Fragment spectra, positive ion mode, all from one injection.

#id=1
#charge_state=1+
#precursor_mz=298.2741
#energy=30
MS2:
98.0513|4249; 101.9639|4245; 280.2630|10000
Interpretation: Ion formula probably C18H36NO2+. The spectrum may be mixed. Eluted at 68 s.

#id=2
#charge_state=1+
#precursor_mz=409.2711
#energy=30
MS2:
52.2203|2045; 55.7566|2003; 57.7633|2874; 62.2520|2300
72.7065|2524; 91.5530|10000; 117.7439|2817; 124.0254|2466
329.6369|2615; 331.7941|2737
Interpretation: Ion formula C22H42KO4+; adduct and structure open. This ion alone may not settle the call. Some main peaks are unassigned, so the spectrum may be mixed. Eluted at 71 s.

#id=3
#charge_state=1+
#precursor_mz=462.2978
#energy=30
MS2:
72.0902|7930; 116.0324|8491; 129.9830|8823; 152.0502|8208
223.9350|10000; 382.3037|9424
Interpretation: Ion formula C25H45KNO4+; adduct and structure open. This ion alone may not settle the call. Some main peaks are unassigned, so the spectrum may be mixed. Eluted at 70 s.

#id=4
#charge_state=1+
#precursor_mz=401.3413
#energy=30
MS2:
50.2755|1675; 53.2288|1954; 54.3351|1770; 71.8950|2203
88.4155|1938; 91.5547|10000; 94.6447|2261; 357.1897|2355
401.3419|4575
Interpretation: Ion formula probably C27H45O2+. This scan alone may not settle the call. Some main peaks are unassigned, so the spectrum may be mixed. Eluted at 71 s.

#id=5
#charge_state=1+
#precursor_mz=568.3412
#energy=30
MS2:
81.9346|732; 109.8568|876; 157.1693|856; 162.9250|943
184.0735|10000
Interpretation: A weak lead: LPC 22:6, C30H50NO7P, [M+H]+. This scan alone may not settle the call. Confidence 0.51. Eluted at 67 s.
Assigned peaks: 184.0735 = C5H15NO4P+

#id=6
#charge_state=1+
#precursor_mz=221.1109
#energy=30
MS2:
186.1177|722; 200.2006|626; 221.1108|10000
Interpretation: Ion formula C12H17N2S+; adduct and structure open. This scan alone may not settle the call. Eluted at 66 s.

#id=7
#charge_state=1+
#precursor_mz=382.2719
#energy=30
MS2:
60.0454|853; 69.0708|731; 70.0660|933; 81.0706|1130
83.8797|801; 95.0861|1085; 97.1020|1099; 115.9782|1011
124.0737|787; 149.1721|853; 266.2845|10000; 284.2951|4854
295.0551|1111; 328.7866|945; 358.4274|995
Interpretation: Ion formula C18H41NO5P+; adduct and structure open. This scan alone may not settle the call. Some main peaks are unassigned, so the spectrum may be mixed. Eluted at 65 s.

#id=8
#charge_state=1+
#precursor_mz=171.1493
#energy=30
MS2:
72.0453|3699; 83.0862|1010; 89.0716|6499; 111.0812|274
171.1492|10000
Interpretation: C9H19N2O+; most likely C9H18N2O as [M+H]+. No structure assigned. Confidence 0.90. Eluted at 66 s.
Assigned peaks: 171.1492 = C9H19N2O+ (precursor); 111.0812 = C7H11O+ loss of C2H8N2; 89.0716 = C3H9N2O+ loss of C6H10; 83.0862 = C6H11+ loss of C3H8N2O; 72.0453 = C3H6NO+ loss of C6H13N
Candidates for C9H18N2O [M+H]+, with the chance of each: 3-Cyclohexyl-1,1-dimethylurea, CN(C)C(=O)NC1CCCCC1 (0.28); none of these (0.72)

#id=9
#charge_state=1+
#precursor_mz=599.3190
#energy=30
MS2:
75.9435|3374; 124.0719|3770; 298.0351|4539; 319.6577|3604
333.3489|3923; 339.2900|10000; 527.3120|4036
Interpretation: Ion formula probably C27H52O12P+. Some main peaks are unassigned, so the spectrum may be mixed. Eluted at 71 s.

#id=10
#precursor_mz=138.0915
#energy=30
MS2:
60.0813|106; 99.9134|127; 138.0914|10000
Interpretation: Ion formula probably C8H12NO+. This scan alone may not settle the call. Eluted at 63 s.

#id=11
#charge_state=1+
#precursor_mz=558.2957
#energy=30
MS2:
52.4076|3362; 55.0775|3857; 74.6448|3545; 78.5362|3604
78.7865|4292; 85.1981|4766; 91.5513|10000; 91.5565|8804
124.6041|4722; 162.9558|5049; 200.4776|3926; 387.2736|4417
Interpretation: Ion formula C26H50KNO7P+; adduct and structure open. This ion alone may not settle the call. Some main peaks are unassigned, so the spectrum may be mixed. Eluted at 69 s.

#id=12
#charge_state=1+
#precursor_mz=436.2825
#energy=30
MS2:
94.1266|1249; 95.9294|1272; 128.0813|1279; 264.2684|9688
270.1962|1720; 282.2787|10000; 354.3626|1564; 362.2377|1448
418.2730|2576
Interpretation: Ion formula C21H43NO6P+; adduct and structure open. This scan alone may not settle the call. Eluted at 64 s.

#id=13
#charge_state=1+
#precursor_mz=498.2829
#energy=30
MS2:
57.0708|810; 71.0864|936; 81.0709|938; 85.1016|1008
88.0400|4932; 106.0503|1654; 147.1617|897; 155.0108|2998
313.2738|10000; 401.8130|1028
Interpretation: Ion formula C22H45NO9P+; adduct and structure open. Eluted at 64 s.

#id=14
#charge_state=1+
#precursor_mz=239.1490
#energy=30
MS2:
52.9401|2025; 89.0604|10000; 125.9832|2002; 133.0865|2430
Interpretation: [M+H]+ of C10H22O6, probably pentaethylene glycol, OCCOCCOCCOCCOCCO. Confidence 0.71. The spectrum may be mixed. Eluted at 63 s.
Assigned peaks: 133.0865 = C6H13O3+ (piece *CCOCCOCCO); 89.0604 = C4H9O2+ (piece *CCOCCO)
Candidates for C10H22O6 [M+H]+, with the chance of each: pentaethylene glycol, OCCOCCOCCOCCOCCO (0.71); none of these (0.29)

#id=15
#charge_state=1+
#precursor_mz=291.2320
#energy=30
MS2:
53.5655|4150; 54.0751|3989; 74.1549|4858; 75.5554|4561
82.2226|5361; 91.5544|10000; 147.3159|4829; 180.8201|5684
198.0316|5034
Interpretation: Ion formula probably C19H31O2+. This ion alone may not settle the call. Some main peaks are unassigned, so the spectrum may be mixed. Eluted at 63 s.

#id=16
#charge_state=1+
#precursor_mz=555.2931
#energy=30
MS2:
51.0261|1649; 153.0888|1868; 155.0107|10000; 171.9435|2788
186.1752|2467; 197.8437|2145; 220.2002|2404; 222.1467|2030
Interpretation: Ion formula C25H48O11P+; adduct and structure open. This ion alone may not settle the call. Eluted at 64 s.

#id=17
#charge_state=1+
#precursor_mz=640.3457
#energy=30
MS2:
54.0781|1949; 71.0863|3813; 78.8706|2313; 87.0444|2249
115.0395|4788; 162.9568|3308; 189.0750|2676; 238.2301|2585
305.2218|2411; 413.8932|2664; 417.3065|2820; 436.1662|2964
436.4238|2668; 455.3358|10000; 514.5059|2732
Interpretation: Ion formula C29H55NO12P+; adduct and structure open. This scan alone may not settle the call. Eluted at 67 s.

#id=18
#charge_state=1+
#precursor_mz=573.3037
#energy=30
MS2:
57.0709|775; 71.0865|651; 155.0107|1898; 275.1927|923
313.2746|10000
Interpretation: Probably LPI 16:0, C25H49O12P, as [M+H]+. Confidence 0.77. Eluted at 64 s.
Assigned peaks: 313.2746 = C19H37O3+; 155.0107 = C3H8O5P+; 71.0865 = C5H11+; 57.0709 = C4H9+

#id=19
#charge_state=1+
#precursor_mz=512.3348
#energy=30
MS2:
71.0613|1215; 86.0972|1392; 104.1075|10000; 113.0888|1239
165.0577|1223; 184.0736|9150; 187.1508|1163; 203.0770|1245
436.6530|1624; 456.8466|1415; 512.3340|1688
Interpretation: A weak lead: LPC 16:0;O, C24H50NO8P, [M+H]+. Confidence 0.94. Eluted at 67 s.
Assigned peaks: 512.3340 = C24H51NO8P+ (precursor); 184.0736 = C5H15NO4P+; 165.0577 = C12H7N+•; 104.1075 = C5H14NO+; 86.0972 = C5H12N+

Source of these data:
Sample origin: Homo sapiens
Instrument: Thermo Q Exactive Orbitrap
This injection: clinical group: healthy control; extract: methanol; material: whole blood; method: reversed-phase C18, positive mode; sample source: Whole blood; chromatography: Reversed phase; Phenomenex Kinetex C18 (30 x 2.1mm,1.7um)
Project: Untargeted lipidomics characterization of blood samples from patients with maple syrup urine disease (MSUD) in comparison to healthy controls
